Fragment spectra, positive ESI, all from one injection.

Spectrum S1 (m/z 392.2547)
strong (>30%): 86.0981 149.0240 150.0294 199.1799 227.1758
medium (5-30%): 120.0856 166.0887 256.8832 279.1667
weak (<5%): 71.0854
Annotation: [M+H]+ of C21H33N3O4; a weak lead is Leu-Leu-Phe, CC(C)CC(N)C(=O)NC(CC(C)C)C(=O)NC(Cc1ccccc1)C(=O)O or something close to it. Likely class: Polypeptides. RT = 15.1 min.
Peaks: 149.0240 C8H5O3+ | 150.0294 C6H4N3O2+ | 199.1799 C11H23N2O+ (loss of C10H11NO3) | 227.1758 C12H23N2O2+ (loss of C9H11NO2)
Structure candidates for C21H33N3O4 [M+H]+, most likely first: 0.12 Leu-Leu-Phe, CC(C)CC(N)C(=O)NC(CC(C)C)C(=O)NC(Cc1ccccc1)C(=O)O | 0.10 Leu-Ile-Phe, CCC(C)C(NC(=O)C(N)CC(C)C)C(=O)NC(Cc1ccccc1)C(=O)O | 0.06 Ile-Leu-Phe, CCC(C)C(N)C(=O)NC(CC(C)C)C(=O)NC(Cc1ccccc1)C(=O)O | 0.06 Ile-Ile-Phe, CCC(C)C(N)C(=O)NC(C(=O)NC(Cc1ccccc1)C(=O)O)C(C)CC | 0.66 something else

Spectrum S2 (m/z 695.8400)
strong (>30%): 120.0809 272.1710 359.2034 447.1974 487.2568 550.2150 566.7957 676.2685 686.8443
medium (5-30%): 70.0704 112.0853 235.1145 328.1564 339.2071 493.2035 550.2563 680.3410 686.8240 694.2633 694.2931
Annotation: Mass differences fit C5H7NO3 to 566.7957. Low-mass fragments fit 120.0809 C8H10N+. RT = 15.1 min

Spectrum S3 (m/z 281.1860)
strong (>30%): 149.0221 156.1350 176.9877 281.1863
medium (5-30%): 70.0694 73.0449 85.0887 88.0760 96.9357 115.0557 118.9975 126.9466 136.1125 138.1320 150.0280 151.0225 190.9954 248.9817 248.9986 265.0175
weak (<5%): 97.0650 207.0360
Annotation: Best ion formula, uncertain: C15H25N2O3+. A better scan would help confirm this. Much of the strong signal is not assigned to this ion. RT = 15.1 min

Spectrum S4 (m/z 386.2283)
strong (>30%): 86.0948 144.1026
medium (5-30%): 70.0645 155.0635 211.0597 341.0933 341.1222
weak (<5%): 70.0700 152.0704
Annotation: Best ion formula, uncertain: C18H32N3O6+. RT = 15.1 min.
Peaks: 70.0645 C4H8N+ | 144.1026 C7H14NO2+ | 211.0597 C10H11O5+ (loss of C8H21N3O)

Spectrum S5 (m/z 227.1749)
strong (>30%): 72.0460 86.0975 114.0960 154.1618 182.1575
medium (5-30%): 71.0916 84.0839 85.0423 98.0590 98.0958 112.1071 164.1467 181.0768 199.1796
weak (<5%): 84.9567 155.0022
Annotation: Best ion formula, uncertain: C12H23N2O2+. A better scan would help confirm this. Much of the strong signal is not assigned to this ion. RT = 15.2 min

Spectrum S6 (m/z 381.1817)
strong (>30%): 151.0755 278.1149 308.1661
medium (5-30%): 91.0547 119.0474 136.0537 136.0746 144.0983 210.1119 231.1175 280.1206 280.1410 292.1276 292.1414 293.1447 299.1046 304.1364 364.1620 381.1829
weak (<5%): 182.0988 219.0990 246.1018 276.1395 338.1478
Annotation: [M+H]+ of C22H24N2O4; a weak lead is CCCOc1ccc(C2NC(C(=O)O)Cc3c2[nH]c2ccccc32)cc1OC or something close to it. Likely class: Harmala alkaloids. RT = 15.5 min.
Peaks: 91.0547 C7H7+ | 151.0755 C9H11O2+ | 210.1119 C11H16NO3+ (loss of C11H9NO) | 231.1175 C18H15+ (loss of C4H10N2O4) | 280.1410 C14H20N2O4+• | 292.1414 C15H20N2O4+• | 299.1046 C16H15N2O4+ (loss of C6H10) | 308.1661 C20H22NO2+ (loss of C2H3NO2) | 381.1829 precursor
Structure candidates for C22H24N2O4 [M+H]+, most likely first: 0.05 CCCOc1ccc(C2NC(C(=O)O)Cc3c2[nH]c2ccccc32)cc1OC | 0.05 CCOc1ccc(C2NC(C(=O)O)Cc3c2[nH]c2ccccc32)c(OCC)c1 | 0.04 COc1cc(C2NC(C(=O)O)Cc3c2[nH]c2ccccc32)ccc1OC(C)C | 0.04 CCOc1ccc(C2NC(C(=O)O)Cc3c2[nH]c2ccccc32)cc1OCC | 0.82 something else

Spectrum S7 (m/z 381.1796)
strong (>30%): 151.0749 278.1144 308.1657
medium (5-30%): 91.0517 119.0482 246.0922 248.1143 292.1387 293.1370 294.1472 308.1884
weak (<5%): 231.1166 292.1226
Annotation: [M+H]+ of C22H24N2O4; a weak lead is CCCOc1ccc(C2NC(C(=O)O)Cc3c2[nH]c2ccccc32)cc1OC or something close to it. Likely class: Harmala alkaloids. RT = 15.5 min.
Peaks: 151.0749 C9H11O2+ | 231.1166 C18H15+ (loss of C4H10N2O4) | 246.0922 C17H12NO+ (loss of C5H13NO3) | 294.1472 C19H20NO2+ (loss of C3H5NO2) | 308.1657 C20H22NO2+ (loss of C2H3NO2)
Structure candidates for C22H24N2O4 [M+H]+, most likely first: 0.05 CCCOc1ccc(C2NC(C(=O)O)Cc3c2[nH]c2ccccc32)cc1OC | 0.05 CCOc1ccc(C2NC(C(=O)O)Cc3c2[nH]c2ccccc32)c(OCC)c1 | 0.04 COc1cc(C2NC(C(=O)O)Cc3c2[nH]c2ccccc32)ccc1OC(C)C | 0.04 CCOc1ccc(C2NC(C(=O)O)Cc3c2[nH]c2ccccc32)cc1OCC | 0.82 something else

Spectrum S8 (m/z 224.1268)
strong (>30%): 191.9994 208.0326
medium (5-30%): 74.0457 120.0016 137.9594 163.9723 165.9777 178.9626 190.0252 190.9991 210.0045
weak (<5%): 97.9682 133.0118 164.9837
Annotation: Composition C10H19NNaO3+; not identified further. This ion alone may not settle the call. Much of the strong signal is not assigned to this ion. RT = 15.6 min

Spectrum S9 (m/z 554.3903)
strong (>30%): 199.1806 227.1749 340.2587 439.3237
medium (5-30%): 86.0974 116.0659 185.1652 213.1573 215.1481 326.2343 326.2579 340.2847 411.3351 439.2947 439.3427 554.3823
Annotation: Best ion formula, uncertain: C28H52N5O6+. RT = 15.7 min.
Peaks: 86.0974 C5H12N+ | 185.1652 C10H21N2O+ | 199.1806 C11H23N2O+ | 227.1749 C12H23N2O2+ | 326.2343 C18H32NO4+ | 340.2847 C20H38NO3+

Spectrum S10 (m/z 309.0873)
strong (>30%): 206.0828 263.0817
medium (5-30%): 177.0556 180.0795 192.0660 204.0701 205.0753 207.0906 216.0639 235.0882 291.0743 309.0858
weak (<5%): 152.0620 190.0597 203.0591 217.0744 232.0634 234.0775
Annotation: Tentatively Flazin, O=C(O)c1cc2c([nH]c3ccccc32)c(-c2ccc(CO)o2)n1 (C17H12N2O4, [M+H]+). RT = 15.7 min.
Peaks: 177.0556 C10H9O3+ (loss of C7H4N2O) | 205.0753 C14H9N2+ (loss of C3H4O4) | 207.0906 C14H11N2+ (loss of C3H2O4) | 235.0882 C15H11N2O+ (loss of C2H2O3) | 263.0817 C16H11N2O2+ (loss of CH2O2) | 309.0858 precursor
Structure candidates for C17H12N2O4 [M+H]+, most likely first: 0.51 Flazin, O=C(O)c1cc2c([nH]c3ccccc32)c(-c2ccc(CO)o2)n1 | 0.03 O=C1c2ncccc2-c2[nH]c(=O)c3cc(CO)c(CO)cc3c21 | 0.46 something else

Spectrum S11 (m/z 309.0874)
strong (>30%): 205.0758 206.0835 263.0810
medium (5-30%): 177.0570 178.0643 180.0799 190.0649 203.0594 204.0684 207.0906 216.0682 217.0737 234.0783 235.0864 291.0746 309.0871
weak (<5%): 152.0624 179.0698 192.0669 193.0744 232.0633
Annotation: Tentatively Flazin, O=C(O)c1cc2c([nH]c3ccccc32)c(-c2ccc(CO)o2)n1 (C17H12N2O4, [M+H]+). RT = 15.7 min.
Peaks: 178.0643 C13H8N+ (loss of C4H5NO4) | 180.0799 C13H10N+ (loss of C4H3NO4) | 190.0649 C14H8N+ (loss of C3H5NO4) | 205.0758 C14H9N2+ (loss of C3H4O4) | 206.0835 C14H10N2+• | 207.0906 C14H11N2+ (loss of C3H2O4) | 235.0864 C15H11N2O+ (loss of C2H2O3) | 263.0810 C16H11N2O2+ (loss of CH2O2) | 309.0871 precursor
Structure candidates for C17H12N2O4 [M+H]+, most likely first: 0.52 Flazin, O=C(O)c1cc2c([nH]c3ccccc32)c(-c2ccc(CO)o2)n1 | 0.03 O=C1c2ncccc2-c2[nH]c(=O)c3cc(CO)c(CO)cc3c21 | 0.45 something else

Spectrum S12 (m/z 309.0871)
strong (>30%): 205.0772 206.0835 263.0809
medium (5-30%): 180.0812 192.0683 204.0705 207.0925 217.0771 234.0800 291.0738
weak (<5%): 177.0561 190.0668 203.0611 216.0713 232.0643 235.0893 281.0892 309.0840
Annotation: Tentatively Flazin, O=C(O)c1cc2c([nH]c3ccccc32)c(-c2ccc(CO)o2)n1 (C17H12N2O4, [M+H]+). RT = 15.8 min.
Peaks: 177.0561 C10H9O3+ (loss of C7H4N2O) | 180.0812 C13H10N+ (loss of C4H3NO4) | 190.0668 C14H8N+ (loss of C3H5NO4) | 205.0772 C14H9N2+ (loss of C3H4O4) | 206.0835 C14H10N2+• | 207.0925 C14H11N2+ (loss of C3H2O4) | 217.0771 C15H9N2+ (loss of C2H4O4) | 263.0809 C16H11N2O2+ (loss of CH2O2) | 309.0840 precursor
Structure candidates for C17H12N2O4 [M+H]+, most likely first: 0.51 Flazin, O=C(O)c1cc2c([nH]c3ccccc32)c(-c2ccc(CO)o2)n1 | 0.03 O=C1c2ncccc2-c2[nH]c(=O)c3cc(CO)c(CO)cc3c21 | 0.46 something else

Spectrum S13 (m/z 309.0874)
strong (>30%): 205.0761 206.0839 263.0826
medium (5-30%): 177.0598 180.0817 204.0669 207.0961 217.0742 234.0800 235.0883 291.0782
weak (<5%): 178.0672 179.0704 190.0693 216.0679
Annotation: Tentatively Flazin, O=C(O)c1cc2c([nH]c3ccccc32)c(-c2ccc(CO)o2)n1 (C17H12N2O4, [M+H]+). RT = 15.8 min.
Peaks: 180.0817 C13H10N+ (loss of C4H3NO4) | 204.0669 C11H10NO3+ (loss of C6H3NO) | 205.0761 C14H9N2+ (loss of C3H4O4) | 206.0839 C14H10N2+• | 235.0883 C15H11N2O+ (loss of C2H2O3) | 263.0826 C16H11N2O2+ (loss of CH2O2) | 291.0782 C17H11N2O3+ (loss of H2O)
Structure candidates for C17H12N2O4 [M+H]+, most likely first: 0.52 Flazin, O=C(O)c1cc2c([nH]c3ccccc32)c(-c2ccc(CO)o2)n1 | 0.03 O=C1c2ncccc2-c2[nH]c(=O)c3cc(CO)c(CO)cc3c21 | 0.45 something else

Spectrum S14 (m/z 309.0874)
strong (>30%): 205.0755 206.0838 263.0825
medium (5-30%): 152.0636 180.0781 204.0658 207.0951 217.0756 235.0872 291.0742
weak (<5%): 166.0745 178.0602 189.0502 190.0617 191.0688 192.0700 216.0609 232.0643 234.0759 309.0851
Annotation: Tentatively Flazin, O=C(O)c1cc2c([nH]c3ccccc32)c(-c2ccc(CO)o2)n1 (C17H12N2O4, [M+H]+). RT = 15.8 min.
Peaks: 204.0658 C11H10NO3+ (loss of C6H3NO) | 205.0755 C14H9N2+ (loss of C3H4O4) | 206.0838 C14H10N2+• | 217.0756 C15H9N2+ (loss of C2H4O4) | 235.0872 C15H11N2O+ (loss of C2H2O3) | 263.0825 C16H11N2O2+ (loss of CH2O2) | 309.0851 precursor
Structure candidates for C17H12N2O4 [M+H]+, most likely first: 0.51 Flazin, O=C(O)c1cc2c([nH]c3ccccc32)c(-c2ccc(CO)o2)n1 | 0.03 O=C1c2ncccc2-c2[nH]c(=O)c3cc(CO)c(CO)cc3c21 | 0.46 something else

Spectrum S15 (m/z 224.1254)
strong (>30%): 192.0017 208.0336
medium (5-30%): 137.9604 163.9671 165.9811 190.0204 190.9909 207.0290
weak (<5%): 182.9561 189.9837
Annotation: Best ion formula, uncertain: C10H19NNaO3+. This ion alone may not settle the call. Much of the strong signal is not assigned to this ion. RT = 15.8 min

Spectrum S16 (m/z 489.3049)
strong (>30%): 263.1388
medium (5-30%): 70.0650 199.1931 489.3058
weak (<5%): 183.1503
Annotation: Best ion formula, uncertain: C26H41N4O5+. RT = 15.9 min.
Peaks: 70.0650 C4H8N+ | 199.1931 C10H23N4+ | 263.1388 C14H19N2O3+ | 489.3058 precursor

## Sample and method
Source given for the study: vinegar
Acquired on: Agilent 5977B,  TripleTOF5600
This injection: material: commercial vinegar
Study: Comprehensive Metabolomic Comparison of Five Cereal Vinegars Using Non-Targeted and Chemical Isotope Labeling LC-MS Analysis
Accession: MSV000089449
